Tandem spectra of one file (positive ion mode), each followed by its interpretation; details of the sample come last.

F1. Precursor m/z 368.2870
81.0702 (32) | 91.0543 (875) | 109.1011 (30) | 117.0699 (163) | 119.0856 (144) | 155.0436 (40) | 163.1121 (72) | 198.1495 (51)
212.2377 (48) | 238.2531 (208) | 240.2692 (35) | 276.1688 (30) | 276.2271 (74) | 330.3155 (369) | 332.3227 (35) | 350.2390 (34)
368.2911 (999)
Low-mass fragments fit 163.1121 C11H15O+, 119.0856 C9H11+, 117.0699 C9H9+, 91.0543 C7H7+. tR 637 s.

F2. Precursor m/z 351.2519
79.0545 (317) = C6H7+ | 81.0701 (395) = C6H9+ | 91.0543 (306) = C7H7+ | 93.0699 (451) = C7H9+ | 95.0492 (237) = C6H7O+ | 95.0855 (350) = C7H11+ | 97.1013 (324) = C7H13+ | 99.0805 (558) = C6H11O+
107.0855 (346) = C8H11+ | 109.1013 (402) = C8H13+ | 119.0857 (246) = C9H11+ | 121.0648 (284) = C8H9O+ | 123.0805 (290) = C8H11O+ | 135.0804 (326) = C9H11O+ | 149.0598 (378) = C9H9O2+ | 241.1588 (267)
259.1693 (395) | 269.1536 (346) | 287.1640 (999) | 305.1743 (267) | 315.1954 (563) | 333.2059 (292)
Best ion formula, uncertain: C21H35O4+. Confidence 0.53. tR 637 s.

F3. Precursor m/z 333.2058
71.0859 (34) | 72.0811 (72) | 91.0543 (577) = C7H7+ | 92.0576 (113) | 117.0700 (48) = C9H9+ | 119.0856 (999) = C9H11+ | 120.0890 (262) | 136.1122 (232)
137.1156 (62) | 212.2374 (119) | 213.2410 (60) | 240.2687 (37)
The ion is C20H29O4+. A better scan would help confirm this. Confidence 0.97. tR 637 s.

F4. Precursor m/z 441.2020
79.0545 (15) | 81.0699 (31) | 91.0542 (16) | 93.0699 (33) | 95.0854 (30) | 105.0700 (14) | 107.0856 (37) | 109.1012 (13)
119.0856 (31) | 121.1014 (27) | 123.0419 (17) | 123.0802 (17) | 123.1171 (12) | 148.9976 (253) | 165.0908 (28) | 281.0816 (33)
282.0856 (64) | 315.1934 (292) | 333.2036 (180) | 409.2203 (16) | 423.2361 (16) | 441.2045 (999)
Low-mass fragments fit 121.1014 C9H13+, 119.0856 C9H11+, 107.0856 C8H11+, 95.0854 C7H11+, 93.0699 C7H9+, 91.0542 C7H7+, 81.0699 C6H9+, 79.0545 C6H7+. tR 638 s.

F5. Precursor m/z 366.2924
81.0701 (155) = C6H9+ | 83.0857 (39) = C6H11+ | 91.0543 (880) = C7H7+ | 93.0699 (34) | 95.0856 (138) = C7H11+ | 97.1010 (27) | 109.1013 (49) = C8H13+ | 117.0698 (31)
119.0856 (221) = C9H11+ | 238.2531 (150) = C16H32N+ | 240.2687 (68) = C16H34N+ | 274.2295 (134) = C16H33ClN+ (C7H8 lost) | 307.2625 (300) | 330.3155 (203) = C23H40N+ (HCl lost) | 366.2928 (999) = C23H41ClN+ (precursor)
Best ion formula, uncertain: C23H41ClN+. Confidence 0.69. tR 640 s.

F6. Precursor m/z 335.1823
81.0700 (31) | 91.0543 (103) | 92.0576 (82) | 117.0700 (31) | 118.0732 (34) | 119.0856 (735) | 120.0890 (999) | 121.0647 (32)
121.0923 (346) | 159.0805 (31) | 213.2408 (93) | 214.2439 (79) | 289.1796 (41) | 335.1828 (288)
Best ion formula, uncertain: C17H28NaO5+. tR 641 s.

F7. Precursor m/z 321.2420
79.0544 (241) = C6H7+ | 81.0700 (367) = C6H9+ | 91.0542 (235) = C7H7+ | 93.0699 (380) = C7H9+ | 95.0856 (263) = C7H11+ | 105.0699 (306) = C8H9+ | 107.0856 (281) = C8H11+ | 109.1012 (197) = C8H13+
119.0856 (340) = C9H11+ | 121.1012 (232) = C9H13+ | 131.0855 (192) = C10H11+ | 133.1013 (267) = C10H13+ | 137.0961 (157) = C9H13O+ | 145.1013 (174) = C11H13+ | 147.1169 (224) = C11H15+ | 151.1118 (223) = C10H15O+
163.1118 (198) = C11H15O+ | 229.1953 (155) = C17H25+ (C3H8O3 lost) | 239.1795 (260) = C18H23+ (C2H10O3 lost) | 257.1898 (278) = C18H25O+ (C2H8O2 lost) | 275.2002 (999) = C18H27O2+ (C2H6O lost) | 321.2421 (819) = C20H33O3+ (precursor)
Tentatively the lipid FA 18:4;O ethyl ester (C20H32O3, [M+H]+). Confidence 0.69. tR 642 s.

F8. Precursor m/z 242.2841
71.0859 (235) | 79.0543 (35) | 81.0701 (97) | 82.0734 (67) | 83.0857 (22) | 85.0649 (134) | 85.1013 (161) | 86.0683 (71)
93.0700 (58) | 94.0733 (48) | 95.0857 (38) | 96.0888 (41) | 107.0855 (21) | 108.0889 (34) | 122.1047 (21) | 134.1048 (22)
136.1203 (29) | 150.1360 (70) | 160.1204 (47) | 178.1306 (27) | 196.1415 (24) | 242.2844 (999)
The ion is C16H36N+. tR 642 s.

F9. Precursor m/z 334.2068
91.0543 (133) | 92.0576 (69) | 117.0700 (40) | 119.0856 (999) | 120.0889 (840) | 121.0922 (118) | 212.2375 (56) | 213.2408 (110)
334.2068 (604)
Ion C18H30NaO4+, likely [M+Na]+ of C18H30O4; structure open. The selected precursor is its M+1 isotope peak. Confidence 0.75. tR 643 s.

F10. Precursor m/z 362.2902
71.0495 (798) = C4H7O+ | 71.0860 (74) = C5H11+ | 79.0544 (113) = C6H7+ | 81.0701 (492) = C6H9+ | 83.0856 (119) = C6H11+ | 91.0543 (113) = C7H7+ | 93.0699 (106) = C7H9+ | 95.0855 (102) = C7H11+
97.1013 (213) = C7H13+ | 99.0806 (103) = C6H11O+ | 107.0855 (96) = C8H11+ | 109.1013 (607) = C8H13+ | 119.0854 (163) = C9H11+ | 123.1169 (188) = C9H15+ | 125.0961 (230) = C8H13O+ | 151.1116 (95) = C10H15O+
155.1069 (355) = C9H15O2+ | 155.1431 (699) = C10H19O+ | 173.1174 (999) = C9H17O3+ | 187.1330 (146) = C10H19O3+ | 189.1121 (220) = C9H17O4+ | 277.2156 (316) = C18H29O2+ (CH11NO3 lost)
Tentatively the lipid FA 19:1;O3 (C19H36O5, [M+NH4]+). Confidence 0.64. tR 646 s.

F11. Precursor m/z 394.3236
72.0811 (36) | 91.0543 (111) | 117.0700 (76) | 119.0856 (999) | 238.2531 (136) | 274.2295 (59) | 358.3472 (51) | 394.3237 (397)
Low-mass fragments fit 119.0856 C9H11+, 117.0700 C9H9+, 91.0543 C7H7+. tR 647 s.

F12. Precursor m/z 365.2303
79.0544 (55) = C6H7+ | 81.0700 (53) = C6H9+ | 91.0544 (33) = C7H7+ | 93.0700 (40) = C7H9+ | 95.0492 (27) = C6H7O+ | 95.0854 (39) = C7H11+ | 105.0701 (33) = C8H9+ | 107.0857 (42) = C8H11+
109.0651 (33) = C7H9O+ | 109.1013 (48) = C8H13+ | 119.0856 (36) = C9H11+ | 123.0805 (28) = C8H11O+ | 125.0963 (27) = C8H13O+ | 135.0806 (31) = C9H11O+ | 149.0598 (62) = C9H9O2+ | 253.0526 (40)
259.0622 (83) | 271.0626 (148) | 276.2030 (30) | 291.1949 (38) = C18H27O3+ (C3H6O2 lost) | 347.1305 (252) | 365.2304 (999) = C21H33O5+ (precursor)
Best ion formula, uncertain: C21H33O5+. A better scan would help confirm this. Confidence 0.84. tR 647 s.

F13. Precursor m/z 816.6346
70.0654 (89) = C4H8N+ | 71.0858 (66) = C5H11+ | 81.0700 (115) = C6H9+ | 83.0857 (52) = C6H11+ | 85.1013 (52) = C6H13+ | 95.0855 (119) = C7H11+ | 105.0699 (95) = C8H9+ | 107.0855 (58) = C8H11+
109.1012 (83) = C8H13+ | 114.0914 (83) = C6H12NO+ | 119.0856 (55) = C9H11+ | 124.1122 (65) = C8H14N+ | 126.1278 (92) = C8H16N+ | 133.1013 (43) = C10H13+ | 145.1013 (65) = C11H13+ | 147.1168 (110) = C11H15+
159.1169 (75) = C12H15+ | 161.1326 (238) = C12H17+ | 173.1325 (48) = C13H17+ | 255.2107 (125) = C19H27+ | 798.6240 (95) = C49H84NO7+ (H2O lost) | 816.6353 (999) = C49H86NO8+ (precursor)
Best ion formula, uncertain: C49H86NO8+. Confidence 0.69. tR 648 s.

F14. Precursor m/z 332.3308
91.0543 (767) = C7H7+ | 240.2687 (296) = C16H34N+ (C7H8 lost) | 332.3311 (999) = C23H42N+ (precursor)
Benzyl-dimethyl-tetradecylammonium, CCCCCCCCCCCCCC[N+](C)(C)Cc1ccccc1 or a close isomer (C23H42N, [M]+). Likely class: Benzene and substituted derivatives. Confidence 0.97. tR 649 s.
Possible structures for C23H42N [M]+ (probability): 97% Benzyl-dimethyl-tetradecylammonium, CCCCCCCCCCCCCC[N+](C)(C)Cc1ccccc1; 3% not listed

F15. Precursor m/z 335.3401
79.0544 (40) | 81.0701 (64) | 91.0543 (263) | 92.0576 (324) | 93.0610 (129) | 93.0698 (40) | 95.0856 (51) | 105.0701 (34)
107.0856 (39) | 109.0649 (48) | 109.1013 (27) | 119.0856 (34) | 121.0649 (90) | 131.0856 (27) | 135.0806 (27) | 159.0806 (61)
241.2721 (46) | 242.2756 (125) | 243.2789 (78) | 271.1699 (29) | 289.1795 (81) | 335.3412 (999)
Low-mass fragments fit 135.0806 C9H11O+, 131.0856 C10H11+, 121.0649 C8H9O+, 119.0856 C9H11+, 109.1013 C8H13+, 109.0649 C7H9O+, 107.0856 C8H11+, 105.0701 C8H9+, 95.0856 C7H11+, 93.0698 C7H9+, 91.0543 C7H7+, 81.0701 C6H9+, 79.0544 C6H7+. tR 650 s.

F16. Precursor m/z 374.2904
79.0545 (43) = C6H7+ | 81.0701 (57) = C6H9+ | 91.0543 (42) = C7H7+ | 93.0698 (35) | 95.0857 (37) | 97.1013 (46) = C7H13+ | 105.0700 (75) = C8H9+ | 107.0856 (86) = C8H11+
109.1013 (213) = C8H13+ | 119.0854 (40) = C9H11+ | 125.0960 (59) = C8H13O+ | 133.0649 (999) = C9H9O+ | 155.1066 (81) = C9H15O2+ | 173.1175 (257) = C9H17O3+ | 201.1485 (164) = C11H21O3+ | 217.1432 (37)
242.2841 (92) = C16H36N+ | 275.2006 (80) = C18H27O2+ (C2H13NO3 lost)
Ion C20H40NO5+, likely [M+NH4]+ of C20H36O5; structure open. Confidence 0.89. tR 650 s.

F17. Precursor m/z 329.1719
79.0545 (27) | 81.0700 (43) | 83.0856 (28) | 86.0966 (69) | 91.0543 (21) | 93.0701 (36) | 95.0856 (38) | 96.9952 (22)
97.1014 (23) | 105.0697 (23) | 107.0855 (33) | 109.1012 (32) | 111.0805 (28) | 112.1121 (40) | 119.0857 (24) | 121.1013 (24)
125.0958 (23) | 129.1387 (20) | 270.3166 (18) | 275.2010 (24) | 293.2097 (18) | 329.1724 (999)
Low-mass fragments fit 129.1387 C7H17N2+, 121.1013 C9H13+, 119.0857 C9H11+, 112.1121 C7H14N+, 111.0805 C7H11O+, 109.1012 C8H13+, 107.0855 C8H11+, 105.0697 C8H9+, 97.1014 C7H13+, 95.0856 C7H11+, 93.0701 C7H9+, 91.0543 C7H7+, 86.0966 C5H12N+, 83.0856 C6H11+, 81.0700 C6H9+, 79.0545 C6H7+. tR 652 s.

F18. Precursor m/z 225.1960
81.0337 (20) = C5H5O+ | 81.0701 (19) = C6H9+ | 83.0857 (126) = C6H11+ (piece *C1CCCCC1) | 91.0542 (24) = C7H7+ | 93.0699 (13) | 95.0492 (13) | 95.0856 (27) = C7H11+ | 100.1121 (437) = C6H14N+ (piece *NC1CCCCC1)
101.9499 (65) | 105.0698 (13) | 119.0855 (15) | 119.9605 (57) | 123.0805 (14) | 137.9710 (127) | 143.1179 (115) = C7H15N2O+ (piece *NC(=O)NC1CCCCC1) | 155.9816 (57)
160.9871 (91) | 178.9977 (32) | 207.1376 (19) | 225.1964 (999) = C13H25N2O+ (precursor)
Likely Dicyclohexylurea, O=C(NC1CCCCC1)NC1CCCCC1 (C13H24N2O, [M+H]+). Likely class: Organic carbonic acids and derivatives. Confidence 0.83. tR 655 s.
Possible structures for C13H24N2O [M+H]+ (probability): 83% Dicyclohexylurea, O=C(NC1CCCCC1)NC1CCCCC1; 17% not listed

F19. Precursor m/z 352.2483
79.0544 (49) = C6H7+ | 81.0700 (79) = C6H9+ | 91.0542 (77) = C7H7+ | 93.0699 (74) = C7H9+ | 95.0855 (89) = C7H11+ | 100.0756 (48) = C5H10NO+ | 105.0700 (83) = C8H9+ | 107.0855 (50) = C8H11+
109.1012 (171) = C8H13+ | 119.0857 (110) = C9H11+ | 121.1013 (66) = C9H13+ | 133.1013 (97) = C10H13+ | 137.0962 (131) = C9H13O+ | 154.1227 (999) = C9H16NO+ | 172.1333 (448) = C9H18NO2+ | 196.1332 (345) = C11H18NO2+
214.1441 (76) = C11H20NO3+ | 257.1898 (38) | 275.2000 (115) = C18H27O2+ (C2H7NO2 lost) | 292.2266 (116) = C18H30NO2+ (C2H4O2 lost) | 334.2379 (50) = C20H32NO3+ (H2O lost) | 352.2495 (243) = C20H34NO4+ (precursor)
The ion is C20H34NO4+. A better scan would help confirm this. Confidence 0.95. tR 661 s.

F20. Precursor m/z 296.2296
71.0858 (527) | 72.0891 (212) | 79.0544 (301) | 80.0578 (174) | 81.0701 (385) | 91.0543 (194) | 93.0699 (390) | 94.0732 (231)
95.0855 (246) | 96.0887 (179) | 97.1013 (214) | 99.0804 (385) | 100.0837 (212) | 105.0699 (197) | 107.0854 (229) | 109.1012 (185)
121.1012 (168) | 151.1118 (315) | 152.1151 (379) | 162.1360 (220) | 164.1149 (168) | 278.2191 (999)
The ion is C18H31O3+. The selected precursor is its M+1 isotope peak. tR 662 s.

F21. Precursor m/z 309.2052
79.0544 (265) = C6H7+ | 81.0700 (374) = C6H9+ | 83.0493 (221) = C5H7O+ | 91.0543 (160) = C7H7+ | 93.0699 (377) = C7H9+ | 95.0492 (238) = C6H7O+ | 95.0856 (283) = C7H11+ | 97.0649 (481) = C6H9O+
97.1012 (234) = C7H13+ | 107.0855 (228) = C8H11+ | 109.1012 (213) = C8H13+ | 111.0441 (394) = C6H7O2+ | 119.0857 (147) = C9H11+ | 121.1012 (389) = C9H13+ | 125.0961 (218) = C8H13O+ | 137.0962 (186) = C9H13O+
139.1117 (327) = C9H15O+ | 203.1271 (159) = C10H19O4+ | 263.2003 (186) = C17H27O2+ (CH2O2 lost) | 273.1846 (320) = C18H25O2+ (2 H2O lost) | 291.1950 (999) = C18H27O3+ (H2O lost) | 309.2055 (469) = C18H29O4+ (precursor)
Tentatively the lipid FA 18:4;O2 (C18H28O4, [M+H]+). Confidence 0.55. tR 665 s.

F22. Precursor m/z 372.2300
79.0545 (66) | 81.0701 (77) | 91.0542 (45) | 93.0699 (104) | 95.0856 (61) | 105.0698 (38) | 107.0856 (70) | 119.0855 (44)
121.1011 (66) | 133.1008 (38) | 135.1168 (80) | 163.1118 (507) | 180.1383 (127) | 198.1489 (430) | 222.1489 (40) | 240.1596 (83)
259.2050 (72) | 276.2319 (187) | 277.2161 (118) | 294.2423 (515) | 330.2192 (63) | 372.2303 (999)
Losses from the precursor: C2H2O to 330.2192. Low-mass fragments fit 163.1118 C11H15O+, 135.1168 C10H15+, 133.1008 C10H13+, 121.1011 C9H13+, 119.0855 C9H11+, 107.0856 C8H11+, 105.0698 C8H9+, 95.0856 C7H11+, 93.0699 C7H9+, 91.0542 C7H7+, 81.0701 C6H9+, 79.0545 C6H7+. tR 666 s.

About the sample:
Sample origin: Solanum lycopersicum
Acquired on: Q Exactive
Material: Seedling
Method: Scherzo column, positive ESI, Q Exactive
Extract: methanol-water (1:1)
Time: 24h
Title: Tomato Endophyte Positive Mode
Accession: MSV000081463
